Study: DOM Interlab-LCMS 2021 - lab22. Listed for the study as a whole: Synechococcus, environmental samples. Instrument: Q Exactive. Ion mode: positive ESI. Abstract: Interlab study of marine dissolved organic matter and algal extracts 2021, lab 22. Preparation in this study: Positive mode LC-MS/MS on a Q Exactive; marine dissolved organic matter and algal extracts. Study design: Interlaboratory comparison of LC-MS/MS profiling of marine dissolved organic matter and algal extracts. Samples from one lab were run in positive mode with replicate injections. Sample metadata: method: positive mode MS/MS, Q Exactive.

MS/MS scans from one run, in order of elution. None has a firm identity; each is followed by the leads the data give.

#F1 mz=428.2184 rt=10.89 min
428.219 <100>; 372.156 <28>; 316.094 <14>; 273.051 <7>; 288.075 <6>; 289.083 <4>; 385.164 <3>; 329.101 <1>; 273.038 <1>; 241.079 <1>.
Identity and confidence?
Candidate ion formulas, none certain: C23H30N3O5+ (score 0.62, explains 95%); C24H34N3S2+ (score 0.37, explains 100%). If right, neutral C23H29N3O5, [M+H]+. Under C23H30N3O5+: main product ions: 372.156 C19H22N3O5+, 316.094 C15H14N3O5+, 289.083 C14H13N2O5+, 273.051 C13H9N2O5+. Neutral losses: C4H8 to 372.156.

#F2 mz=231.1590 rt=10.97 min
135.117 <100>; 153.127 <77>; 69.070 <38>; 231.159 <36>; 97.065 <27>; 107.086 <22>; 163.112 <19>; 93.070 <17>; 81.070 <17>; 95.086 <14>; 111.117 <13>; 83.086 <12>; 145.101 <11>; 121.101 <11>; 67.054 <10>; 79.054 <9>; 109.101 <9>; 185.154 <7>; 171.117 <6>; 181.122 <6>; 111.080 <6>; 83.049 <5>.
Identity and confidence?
[M+H]+ of C12H22O4; a weak lead is 11-methoxy-11-oxoundecanoic acid, COC(=O)CCCCCCCCCC(=O)O or something close to it.
Peak assignments: 67.054: C5H7+; 69.070: C5H9+; 79.054: C6H7+; 81.070: C6H9+; 83.049: C5H7O+; 83.086: C6H11+; 93.070: C7H9+; 95.086: C7H11+; 97.065: C6H9O+; 107.086: C8H11+; 109.101: C8H13+; 111.080: C7H11O+; 111.117: C8H15+; 121.101: C9H13+; 135.117: C10H15+ (C2H8O4 lost); 145.101: C11H13+ (CH10O4 lost); 153.127: C10H17O+ (C2H6O3 lost); 163.112: C11H15O+ (CH8O3 lost); 181.122: C11H17O2+ (CH6O2 lost); 185.154: C11H21O2+ (CH2O2 lost); 231.159: C12H23O4+ (precursor)
Structure candidates for C12H22O4 [M+H]+, most likely first: 11-methoxy-11-oxoundecanoic acid, COC(=O)CCCCCCCCCC(=O)O 0.11; Dodecanedioic acid, O=C(O)CCCCCCCCCCC(=O)O 0.11; other 0.78

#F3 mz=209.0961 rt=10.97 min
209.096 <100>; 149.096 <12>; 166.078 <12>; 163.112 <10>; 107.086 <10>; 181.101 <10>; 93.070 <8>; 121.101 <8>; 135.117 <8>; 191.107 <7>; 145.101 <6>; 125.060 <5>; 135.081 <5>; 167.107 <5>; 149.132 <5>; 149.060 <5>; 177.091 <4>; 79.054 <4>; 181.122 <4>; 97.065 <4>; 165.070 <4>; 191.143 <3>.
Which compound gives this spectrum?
Ion formula probably C15H13O+.

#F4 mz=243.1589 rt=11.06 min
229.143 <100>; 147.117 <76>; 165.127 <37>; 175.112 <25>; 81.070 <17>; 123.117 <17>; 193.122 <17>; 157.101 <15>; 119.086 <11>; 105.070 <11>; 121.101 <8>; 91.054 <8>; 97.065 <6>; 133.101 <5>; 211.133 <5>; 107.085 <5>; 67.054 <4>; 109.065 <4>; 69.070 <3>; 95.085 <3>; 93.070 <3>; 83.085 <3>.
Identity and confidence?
A weak lead: FA 12:2;O2 methyl ester, C13H22O4, [M+H]+.
Peak assignments: 67.054: C5H7+; 81.070: C6H9+; 91.054: C7H7+; 97.065: C6H9O+; 105.070: C8H9+; 107.085: C8H11+; 109.065: C7H9O+; 119.086: C9H11+; 121.101: C9H13+; 123.117: C9H15+; 133.101: C10H13+; 147.117: C11H15+ (C2H8O4 lost); 157.101: C12H13+ (CH10O4 lost); 165.127: C11H17O+ (C2H6O3 lost); 175.112: C12H15O+ (CH8O3 lost); 193.122: C12H17O2+ (CH6O2 lost); 211.133: C12H19O3+ (CH4O lost); 229.143: C12H21O4+ (CH2 lost)

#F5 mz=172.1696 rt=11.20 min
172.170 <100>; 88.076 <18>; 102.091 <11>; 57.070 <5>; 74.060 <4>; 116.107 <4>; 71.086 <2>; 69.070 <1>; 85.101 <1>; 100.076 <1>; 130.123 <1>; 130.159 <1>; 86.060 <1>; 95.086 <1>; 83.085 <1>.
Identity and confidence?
[M+H]+ of C10H21NO, probably Decanamide, CCCCCCCCCC(N)=O. Class: Fatty Acyls.
Peak assignments: 57.070: C4H9+ (piece *CCCC); 69.070: C5H9+; 71.086: C5H11+ (piece *CCCCC); 74.060: C3H8NO+ (C7H14 lost); 85.101: C6H13+ (piece *CCCCCC); 88.076: C4H10NO+ (piece *CCCC(N)=O); 100.076: C5H10NO+ (piece *CCCCC(N)=O); 102.091: C5H12NO+ (piece *CCCCC(N)=O); 116.107: C6H14NO+ (piece *CCCCCC(N)=O); 172.170: C10H22NO+ (precursor)
Structure candidates for C10H21NO [M+H]+, most likely first: Decanamide, CCCCCCCCCC(N)=O 0.74; other 0.26

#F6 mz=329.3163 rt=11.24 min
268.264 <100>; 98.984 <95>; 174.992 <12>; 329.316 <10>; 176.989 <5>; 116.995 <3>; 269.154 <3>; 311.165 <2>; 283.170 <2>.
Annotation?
[M+H]+ of C19H40N2O2; a weak lead is N,N-dimethyl-3-(tetradecanoylamino)propan-1-amine oxide, CCCCCCCCCCCCCC(=O)NCCC[N+](C)(C)[O-] or something close to it. Much of the strong signal is not assigned to this ion.

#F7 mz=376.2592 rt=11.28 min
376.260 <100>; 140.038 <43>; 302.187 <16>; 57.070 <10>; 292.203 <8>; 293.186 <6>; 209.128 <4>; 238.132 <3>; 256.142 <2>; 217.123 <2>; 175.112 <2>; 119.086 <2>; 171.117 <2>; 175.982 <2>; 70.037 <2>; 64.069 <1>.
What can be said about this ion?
[M+H]+ of C21H33N3O3; a weak lead is CC(C)(C)C(=O)Nc1cc(NC(=O)C(C)(C)C)cc(NC(=O)C(C)(C)C)c1 or something close to it.
Peak assignments: 57.070: C4H9+; 119.086: C9H11+; 171.117: C13H15+; 175.112: C12H15O+; 209.128: C11H17N2O2+; 217.123: C14H17O2+; 292.203: C16H26N3O2+ (C5H8O lost); 293.186: C16H25N2O3+ (C5H9N lost); 302.187: C17H24N3O2+ (C4H10O lost); 376.260: C21H34N3O3+ (precursor)
Structure candidates for C21H33N3O3 [M+H]+, most likely first: CC(C)(C)C(=O)Nc1cc(NC(=O)C(C)(C)C)cc(NC(=O)C(C)(C)C)c1 0.41; N-[3,5-bis(2-methylbutanoylamino)phenyl]-2-methylbutanamide, CCC(C)C(=O)Nc1cc(NC(=O)C(C)CC)cc(NC(=O)C(C)CC)c1 0.04; other 0.55

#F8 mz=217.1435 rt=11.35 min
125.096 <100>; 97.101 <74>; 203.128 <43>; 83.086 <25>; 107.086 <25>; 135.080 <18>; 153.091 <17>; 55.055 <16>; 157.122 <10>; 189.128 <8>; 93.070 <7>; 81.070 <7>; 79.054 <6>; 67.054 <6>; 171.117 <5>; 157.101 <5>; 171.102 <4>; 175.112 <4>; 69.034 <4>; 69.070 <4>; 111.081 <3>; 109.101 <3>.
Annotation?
[M+H]+ of C11H20O4, probably Dimethyl azelate, COC(=O)CCCCCCCC(=O)OC.
Peak assignments: 55.055: C4H7+; 67.054: C5H7+; 69.034: C4H5O+; 79.054: C6H7+; 81.070: C6H9+; 83.086: C6H11+; 93.070: C7H9+; 97.101: C7H13+; 107.086: C8H11+; 125.096: C8H13O+ (C3H8O3 lost); 135.080: C9H11O+ (C2H10O3 lost); 153.091: C9H13O2+ (C2H8O2 lost); 157.122: C9H17O2+ (piece *CCCCCCCC(=O)OC); 171.102: C9H15O3+ (C2H6O lost); 203.128: C10H19O4+ (CH2 lost)
Structure candidates for C11H20O4 [M+H]+, most likely first: Dimethyl azelate, COC(=O)CCCCCCCC(=O)OC 0.70; 10-Methoxy-10-oxodecanoic acid, COC(=O)CCCCCCCCC(=O)O 0.04; other 0.26

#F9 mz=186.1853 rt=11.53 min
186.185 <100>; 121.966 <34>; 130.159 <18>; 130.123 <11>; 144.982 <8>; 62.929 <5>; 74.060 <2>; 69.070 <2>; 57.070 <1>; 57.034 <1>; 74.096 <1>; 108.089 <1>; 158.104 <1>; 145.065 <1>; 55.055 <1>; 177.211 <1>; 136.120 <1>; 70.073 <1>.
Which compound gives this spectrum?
The ion is C11H24NO+.

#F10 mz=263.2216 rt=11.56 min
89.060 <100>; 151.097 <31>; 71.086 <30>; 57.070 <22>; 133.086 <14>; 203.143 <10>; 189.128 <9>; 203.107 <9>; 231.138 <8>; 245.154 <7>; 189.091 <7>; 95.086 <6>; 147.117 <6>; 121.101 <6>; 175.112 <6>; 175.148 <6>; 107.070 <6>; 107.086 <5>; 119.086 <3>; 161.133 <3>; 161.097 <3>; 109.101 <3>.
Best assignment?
[M+H]+ of C14H30O4; a weak lead is 2-[2-(2-octoxyethoxy)ethoxy]ethanol, CCCCCCCCOCCOCCOCCO or something close to it.
Peak assignments: 57.070: C4H9+; 71.086: C5H11+; 95.086: C7H11+; 107.070: C4H11O3+; 107.086: C8H11+; 121.101: C9H13+; 147.117: C11H15+; 151.097: C6H15O4+; 175.148: C13H19+ (CH12O4 lost)
Structure candidates for C14H30O4 [M+H]+, most likely first: 2-[2-(2-octoxyethoxy)ethoxy]ethanol, CCCCCCCCOCCOCCOCCO 0.37; other 0.63

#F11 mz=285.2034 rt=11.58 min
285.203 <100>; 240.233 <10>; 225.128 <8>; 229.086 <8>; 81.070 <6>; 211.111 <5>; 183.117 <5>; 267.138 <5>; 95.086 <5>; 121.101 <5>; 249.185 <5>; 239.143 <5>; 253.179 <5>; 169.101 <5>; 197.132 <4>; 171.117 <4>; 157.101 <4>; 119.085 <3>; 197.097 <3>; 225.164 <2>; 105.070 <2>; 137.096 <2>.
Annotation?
The ion is C14H30NaO4+. This ion alone may not settle the call.

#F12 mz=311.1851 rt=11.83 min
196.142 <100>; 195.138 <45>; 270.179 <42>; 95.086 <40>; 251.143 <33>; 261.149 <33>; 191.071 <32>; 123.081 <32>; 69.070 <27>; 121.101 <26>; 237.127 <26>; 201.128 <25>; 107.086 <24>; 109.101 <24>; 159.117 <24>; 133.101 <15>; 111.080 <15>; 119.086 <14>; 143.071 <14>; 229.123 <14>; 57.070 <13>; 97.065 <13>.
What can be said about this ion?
Ion formula probably C17H27O5+.
Peak assignments: 57.070: C4H9+; 69.070: C5H9+; 95.086: C7H11+; 97.065: C6H9O+; 107.086: C8H11+; 109.101: C8H13+; 111.080: C7H11O+; 119.086: C9H11+; 121.101: C9H13+; 123.081: C8H11O+; 133.101: C10H13+; 143.071: C7H11O3+; 159.117: C12H15+; 195.138: C12H19O2+; 201.128: C14H17O+; 229.123: C15H17O2+ (C2H10O3 lost); 261.149: C16H21O3+ (CH6O2 lost)
Structure candidates for C17H26O5 [M+H]+, most likely first: Botrydial, CC(=O)OC1CC(C)C(C=O)C2(O)C1C(C)(C)CC2(C)C=O 0.24; 3-Hydroxy-6,8-dimethoxy-7(11)-eremophilen-12,8-olide, COC1C2=C(C)C(=O)OC2(OC)CC2CCC(O)C(C)C21C 0.06; COC1C2=C(C)C(=O)OC2(OC)CC2(O)CCCC(C)C12C 0.05; 3-O-Ethyllactarolide B, CCOC1(C)CC2=C(C(=O)OC2O)C(O)C2CC(C)(C)CC21 0.04; other 0.61

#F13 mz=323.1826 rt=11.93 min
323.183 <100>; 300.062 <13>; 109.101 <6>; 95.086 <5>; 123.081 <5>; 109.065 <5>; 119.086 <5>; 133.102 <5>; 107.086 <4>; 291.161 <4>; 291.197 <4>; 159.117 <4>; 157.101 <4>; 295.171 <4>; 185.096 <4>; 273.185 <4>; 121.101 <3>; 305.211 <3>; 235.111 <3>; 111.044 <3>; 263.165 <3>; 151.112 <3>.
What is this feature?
Ion C16H28NaO5+, likely [M+Na]+ of C16H28O5; structure open. This ion alone may not settle the call.
Peak assignments: 95.086: C7H11+; 107.086: C8H11+; 109.065: C7H9O+; 109.101: C8H13+; 111.044: C6H7O2+; 119.086: C9H11+; 121.101: C9H13+; 123.081: C8H11O+; 133.102: C10H13+; 151.112: C10H15O+; 157.101: C12H13+; 159.117: C12H15+; 185.096: C13H13O+; 263.165: C16H23O3+ (H5NaO2 lost); 323.183: C16H28NaO5+ (precursor)

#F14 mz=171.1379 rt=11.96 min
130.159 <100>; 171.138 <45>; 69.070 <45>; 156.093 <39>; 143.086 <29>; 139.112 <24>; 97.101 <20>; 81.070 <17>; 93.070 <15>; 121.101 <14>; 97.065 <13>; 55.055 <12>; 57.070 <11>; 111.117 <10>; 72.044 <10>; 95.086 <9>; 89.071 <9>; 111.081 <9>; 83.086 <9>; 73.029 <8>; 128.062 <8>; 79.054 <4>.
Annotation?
The ion is C10H19O2+.
Peak assignments: 55.055: C4H7+; 57.070: C4H9+; 69.070: C5H9+; 73.029: C3H5O2+ (C7H14 lost); 79.054: C6H7+ (C4H12O2 lost); 81.070: C6H9+ (C4H10O2 lost); 83.086: C6H11+ (C4H8O2 lost); 93.070: C7H9+ (C3H10O2 lost); 95.086: C7H11+ (C3H8O2 lost); 97.065: C6H9O+ (C4H10O lost); 97.101: C7H13+ (C3H6O2 lost); 111.081: C7H11O+ (C3H8O lost); 111.117: C8H15+ (C2H4O2 lost); 121.101: C9H13+ (CH6O2 lost); 139.112: C9H15O+ (CH4O lost); 171.138: C10H19O2+ (precursor)

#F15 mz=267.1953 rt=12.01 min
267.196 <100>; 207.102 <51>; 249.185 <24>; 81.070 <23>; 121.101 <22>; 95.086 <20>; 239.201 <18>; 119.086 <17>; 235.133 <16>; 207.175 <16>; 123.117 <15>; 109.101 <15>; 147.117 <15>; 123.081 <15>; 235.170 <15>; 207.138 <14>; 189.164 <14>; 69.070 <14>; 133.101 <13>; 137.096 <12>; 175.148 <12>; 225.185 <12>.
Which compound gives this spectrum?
The ion is C16H27O3+.
Peak assignments: 69.070: C5H9+; 81.070: C6H9+; 95.086: C7H11+; 109.101: C8H13+; 119.086: C9H11+; 121.101: C9H13+; 123.081: C8H11O+; 123.117: C9H15+; 133.101: C10H13+; 137.096: C9H13O+; 147.117: C11H15+; 175.148: C13H19+ (C3H8O3 lost); 189.164: C14H21+ (C2H6O3 lost); 207.138: C13H19O2+ (C3H8O lost); 207.175: C14H23O+ (C2H4O2 lost); 225.185: C14H25O2+ (C2H2O lost); 235.170: C15H23O2+ (CH4O lost); 239.201: C15H27O2+ (CO lost); 249.185: C16H25O2+ (H2O lost); 267.196: C16H27O3+ (precursor)

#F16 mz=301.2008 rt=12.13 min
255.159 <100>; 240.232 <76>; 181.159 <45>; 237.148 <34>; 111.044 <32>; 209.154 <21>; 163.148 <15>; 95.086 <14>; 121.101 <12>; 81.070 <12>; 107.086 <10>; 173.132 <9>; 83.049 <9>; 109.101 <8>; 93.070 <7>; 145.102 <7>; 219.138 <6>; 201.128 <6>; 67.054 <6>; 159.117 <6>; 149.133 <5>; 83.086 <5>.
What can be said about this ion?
Ion C16H29O5+, likely [M+H]+ of C16H28O5; structure open.
Peak assignments: 67.054: C5H7+; 81.070: C6H9+; 83.049: C5H7O+; 83.086: C6H11+; 93.070: C7H9+; 95.086: C7H11+; 107.086: C8H11+; 109.101: C8H13+; 111.044: C6H7O2+; 121.101: C9H13+; 145.102: C11H13+; 149.133: C11H17+; 159.117: C12H15+; 163.148: C12H19+; 173.132: C13H17+; 181.159: C12H21O+; 201.128: C14H17O+; 209.154: C13H21O2+ (C3H8O3 lost); 219.138: C14H19O2+ (C2H10O3 lost); 237.148: C14H21O3+ (C2H8O2 lost); 255.159: C14H23O4+ (C2H6O lost)

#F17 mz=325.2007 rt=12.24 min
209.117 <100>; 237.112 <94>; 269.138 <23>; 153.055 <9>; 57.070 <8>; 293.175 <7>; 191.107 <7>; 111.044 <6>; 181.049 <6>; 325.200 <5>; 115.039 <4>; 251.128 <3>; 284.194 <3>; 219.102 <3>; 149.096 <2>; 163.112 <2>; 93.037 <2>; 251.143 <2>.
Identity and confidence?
Ion C18H29O5+, likely [M+H]+ of C18H28O5; structure open.
Peak assignments: 57.070: C4H9+; 111.044: C6H7O2+; 115.039: C5H7O3+; 153.055: C8H9O3+; 181.049: C9H9O4+; 191.107: C12H15O2+; 209.117: C12H17O3+; 237.112: C13H17O4+ (C5H12O lost); 269.138: C14H21O5+ (C4H8 lost); 293.175: C17H25O4+ (CH4O lost); 325.200: C18H29O5+ (precursor)

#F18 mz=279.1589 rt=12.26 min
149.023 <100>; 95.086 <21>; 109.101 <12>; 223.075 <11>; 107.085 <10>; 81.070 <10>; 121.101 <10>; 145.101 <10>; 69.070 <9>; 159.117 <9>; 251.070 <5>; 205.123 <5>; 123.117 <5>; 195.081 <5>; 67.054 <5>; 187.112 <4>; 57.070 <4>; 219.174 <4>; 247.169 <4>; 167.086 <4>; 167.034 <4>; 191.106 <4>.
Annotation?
Ion C16H23O4+, likely [M+H]+ of C16H22O4; structure open. Class: Benzene and substituted derivatives.
Peak assignments: 57.070: C4H9+; 67.054: C5H7+; 69.070: C5H9+; 81.070: C6H9+; 95.086: C7H11+; 107.085: C8H11+; 109.101: C8H13+; 121.101: C9H13+; 123.117: C9H15+; 145.101: C11H13+; 149.023: C8H5O3+; 159.117: C12H15+; 187.112: C13H15O+ (C3H8O3 lost); 195.081: C14H11O+ (C2H12O3 lost); 205.123: C13H17O2+ (C3H6O2 lost)
Structure candidates for C16H22O4 [M+H]+, most likely first: Dibutyl phthalate, CCCCOC(=O)c1ccccc1C(=O)OCCCC 0.27; Diisobutyl phthalate, CC(C)COC(=O)c1ccccc1C(=O)OCC(C)C 0.05; MEHP, CCCCC(CC)COC(=O)c1ccccc1C(=O)O 0.04; Di-tert-butyl phthalate, CC(C)(C)OC(=O)c1ccccc1C(=O)OC(C)(C)C 0.04; di-sec-butyl phthalate, CCC(C)OC(=O)c1ccccc1C(=O)OC(C)CC 0.04; other 0.56

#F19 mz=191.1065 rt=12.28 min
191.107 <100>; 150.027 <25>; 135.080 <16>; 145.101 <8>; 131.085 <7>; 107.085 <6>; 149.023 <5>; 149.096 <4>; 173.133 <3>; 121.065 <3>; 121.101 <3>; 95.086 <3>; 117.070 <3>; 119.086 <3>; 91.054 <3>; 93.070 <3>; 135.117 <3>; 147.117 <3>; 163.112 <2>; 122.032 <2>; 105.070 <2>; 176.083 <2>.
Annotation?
The ion is C12H15O2+.
Peak assignments: 91.054: C7H7+; 93.070: C7H9+ (C5H6O2 lost); 95.086: C7H11+ (C5H4O2 lost); 105.070: C8H9+ (C4H6O2 lost); 107.085: C8H11+ (C4H4O2 lost); 117.070: C9H9+ (C3H6O2 lost); 119.086: C9H11+ (C3H4O2 lost); 121.065: C8H9O+ (C4H6O lost); 121.101: C9H13+ (C3H2O2 lost); 131.085: C10H11+ (C2H4O2 lost); 135.080: C9H11O+ (C3H4O lost); 135.117: C10H15+ (C2O2 lost); 145.101: C11H13+ (CH2O2 lost); 147.117: C11H15+ (CO2 lost); 149.096: C10H13O+ (C2H2O lost); 163.112: C11H15O+ (CO lost); 191.107: C12H15O2+ (precursor)

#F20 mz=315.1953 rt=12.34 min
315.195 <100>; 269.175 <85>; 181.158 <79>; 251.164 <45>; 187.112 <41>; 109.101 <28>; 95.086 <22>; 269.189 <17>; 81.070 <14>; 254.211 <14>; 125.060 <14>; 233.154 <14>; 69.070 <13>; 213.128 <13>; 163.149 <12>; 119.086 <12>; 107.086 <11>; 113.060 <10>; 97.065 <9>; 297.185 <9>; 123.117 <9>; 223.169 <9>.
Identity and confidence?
The ion is C20H27O3+.
Peak assignments: 69.070: C5H9+; 81.070: C6H9+; 95.086: C7H11+; 97.065: C6H9O+; 107.086: C8H11+; 109.101: C8H13+; 113.060: C6H9O2+; 119.086: C9H11+; 123.117: C9H15+; 125.060: C7H9O2+; 163.149: C12H19+; 181.158: C12H21O+; 187.112: C13H15O+; 213.128: C15H17O+; 223.169: C14H23O2+ (C6H4O lost); 233.154: C15H21O2+ (C5H6O lost); 251.164: C15H23O3+ (C5H4 lost); 297.185: C20H25O2+ (H2O lost); 315.195: C20H27O3+ (precursor)

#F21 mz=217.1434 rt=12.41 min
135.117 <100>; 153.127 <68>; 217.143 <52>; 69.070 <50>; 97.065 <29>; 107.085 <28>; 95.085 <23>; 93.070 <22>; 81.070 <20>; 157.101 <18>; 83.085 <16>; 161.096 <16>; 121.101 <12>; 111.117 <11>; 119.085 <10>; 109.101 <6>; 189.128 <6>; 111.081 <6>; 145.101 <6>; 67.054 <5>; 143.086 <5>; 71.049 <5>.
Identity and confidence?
[M+H]+ of C11H20O4, probably Undecanedioic acid, O=C(O)CCCCCCCCCC(=O)O.
Peak assignments: 67.054: C5H7+; 69.070: C5H9+; 71.049: C4H7O+; 81.070: C6H9+; 83.085: C6H11+; 93.070: C7H9+; 95.085: C7H11+; 97.065: C6H9O+; 107.085: C8H11+; 109.101: C8H13+; 111.081: C7H11O+; 111.117: C8H15+; 119.085: C9H11+ (C2H10O4 lost); 121.101: C9H13+ (C2H8O4 lost); 135.117: C10H15+ (CH6O4 lost); 145.101: C11H13+ (H8O4 lost); 153.127: C10H17O+ (CH2O2 + H2O lost); 217.143: C11H21O4+ (precursor)
Structure candidates for C11H20O4 [M+H]+, most likely first: Undecanedioic acid, O=C(O)CCCCCCCCCC(=O)O 0.85; other 0.15

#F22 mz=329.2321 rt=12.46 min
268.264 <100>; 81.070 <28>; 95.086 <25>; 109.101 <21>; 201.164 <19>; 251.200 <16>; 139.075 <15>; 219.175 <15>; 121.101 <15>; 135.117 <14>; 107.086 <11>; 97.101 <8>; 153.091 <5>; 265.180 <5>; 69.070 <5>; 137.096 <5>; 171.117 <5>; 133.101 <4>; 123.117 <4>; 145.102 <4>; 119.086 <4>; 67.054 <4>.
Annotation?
The ion is C18H33O5+. This ion alone may not settle the call.
Peak assignments: 69.070: C5H9+; 81.070: C6H9+; 95.086: C7H11+; 97.101: C7H13+; 107.086: C8H11+; 109.101: C8H13+; 121.101: C9H13+; 133.101: C10H13+; 135.117: C10H15+; 137.096: C9H13O+; 139.075: C8H11O2+; 153.091: C9H13O2+; 171.117: C13H15+; 201.164: C15H21+; 219.175: C15H23O+; 251.200: C16H27O2+ (C2H6O3 lost); 265.180: C16H25O3+ (C2H8O2 lost)
